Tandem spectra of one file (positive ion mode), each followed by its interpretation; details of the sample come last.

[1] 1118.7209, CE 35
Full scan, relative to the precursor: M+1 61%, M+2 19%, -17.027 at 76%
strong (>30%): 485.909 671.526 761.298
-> Tentative composition C60H96N9O11+. Another ion of the same compound would help confirm this. Some main peaks are unassigned, so the spectrum may be mixed. Observed at 1115 s.

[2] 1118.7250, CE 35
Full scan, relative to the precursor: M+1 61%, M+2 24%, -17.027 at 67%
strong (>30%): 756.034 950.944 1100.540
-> Tentative composition C60H96N9O11+. Another ion of the same compound would help confirm this. Some main peaks are unassigned, so the spectrum may be mixed. Observed at 1117 s.

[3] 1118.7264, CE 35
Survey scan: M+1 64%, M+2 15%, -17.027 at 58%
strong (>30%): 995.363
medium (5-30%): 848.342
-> Tentative composition C60H96N9O11+. Another ion of the same compound would help confirm this. Some main peaks are unassigned, so the spectrum may be mixed. Observed at 1120 s.

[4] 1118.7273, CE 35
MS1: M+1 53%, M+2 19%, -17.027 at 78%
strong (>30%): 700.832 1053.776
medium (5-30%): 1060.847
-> Tentative composition C60H96N9O11+. Another ion of the same compound would help confirm this. Some main peaks are unassigned, so the spectrum may be mixed. Observed at 1122 s.

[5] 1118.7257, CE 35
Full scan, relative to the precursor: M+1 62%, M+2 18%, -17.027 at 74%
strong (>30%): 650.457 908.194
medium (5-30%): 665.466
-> Ion formula C60H96N9O11+; adduct and structure open. Another ion of the same compound would help confirm this. Some main peaks are unassigned, so the spectrum may be mixed. Observed at 1123 s.

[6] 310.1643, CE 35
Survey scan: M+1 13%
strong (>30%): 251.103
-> Tentative composition C16H24NO5+. This scan alone may not settle the call. Some main peaks are unassigned, so the spectrum may be mixed. Observed at 1160 s.

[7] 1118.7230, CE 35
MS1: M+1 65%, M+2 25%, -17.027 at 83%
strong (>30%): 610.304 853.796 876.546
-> Tentative composition C60H96N9O11+. Another ion of the same compound would help confirm this. Some main peaks are unassigned, so the spectrum may be mixed. Observed at 1161 s.

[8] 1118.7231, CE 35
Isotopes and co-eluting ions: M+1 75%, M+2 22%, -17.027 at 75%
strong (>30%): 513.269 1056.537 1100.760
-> Tentative composition C60H96N9O11+. Another ion of the same compound would help confirm this. Some main peaks are unassigned, so the spectrum may be mixed. Observed at 1169 s.

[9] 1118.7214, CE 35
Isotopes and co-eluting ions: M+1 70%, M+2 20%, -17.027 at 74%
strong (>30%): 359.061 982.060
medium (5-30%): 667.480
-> Tentative composition C60H96N9O11+. Another ion of the same compound would help confirm this. Observed at 1176 s.

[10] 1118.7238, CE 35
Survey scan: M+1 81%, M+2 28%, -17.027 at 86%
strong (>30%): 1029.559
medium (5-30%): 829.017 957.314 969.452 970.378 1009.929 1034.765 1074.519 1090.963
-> Tentative composition C60H96N9O11+. Another ion of the same compound would help confirm this. Some main peaks are unassigned, so the spectrum may be mixed. Observed at 1178 s.

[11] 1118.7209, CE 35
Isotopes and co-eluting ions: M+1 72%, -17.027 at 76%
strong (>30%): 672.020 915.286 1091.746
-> Tentative composition C60H96N9O11+. Another ion of the same compound would help confirm this. Some main peaks are unassigned, so the spectrum may be mixed. Observed at 1187 s.

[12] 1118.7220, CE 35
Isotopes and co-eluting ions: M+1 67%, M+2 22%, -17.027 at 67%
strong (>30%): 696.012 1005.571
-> Tentative composition C60H96N9O11+. Another ion of the same compound would help confirm this. Some main peaks are unassigned, so the spectrum may be mixed. Observed at 1193 s.

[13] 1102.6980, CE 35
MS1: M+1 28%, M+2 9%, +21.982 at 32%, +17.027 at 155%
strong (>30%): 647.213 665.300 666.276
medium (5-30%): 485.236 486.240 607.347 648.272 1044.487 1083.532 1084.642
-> [M+H]+ of C60H92N8O11; a weak lead is Aureobasidin A, CCC(C)C1NC(=O)C2CCCN2C(=O)C(Cc2ccccc2)N(C)C(=O)C(Cc2ccccc2)NC(=O)C(C(C)C)N(C)C(=O)C(C(C)CC)OC(=O)C(C(C)(C)O)N(C)C(=O)C(CC(C)C)NC(=O)C(C(C)C)N(C)C1=O or something close to it. Likely class: Peptidomimetics. The selected precursor is its M+1 isotope peak. Observed at 1207 s.

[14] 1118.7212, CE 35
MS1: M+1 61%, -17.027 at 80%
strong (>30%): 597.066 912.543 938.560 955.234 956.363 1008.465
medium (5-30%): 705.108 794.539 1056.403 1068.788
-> Tentative composition C60H96N9O11+. Another ion of the same compound would help confirm this. Some main peaks are unassigned, so the spectrum may be mixed. Observed at 1208 s.

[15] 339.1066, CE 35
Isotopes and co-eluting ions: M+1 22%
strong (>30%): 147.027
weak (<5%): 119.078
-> Likely siloxane background ion. This scan alone may not settle the call. Observed at 1211 s.

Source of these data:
Species named by the depositors: Brassica oleracea var. capitata
Instrument: LTQ-FT (Thermo Fisher Scientific)
This injection: tissue: leaf; cultivar: YR Tenkuu; organism: Brassica oleracea var. capitata
Study: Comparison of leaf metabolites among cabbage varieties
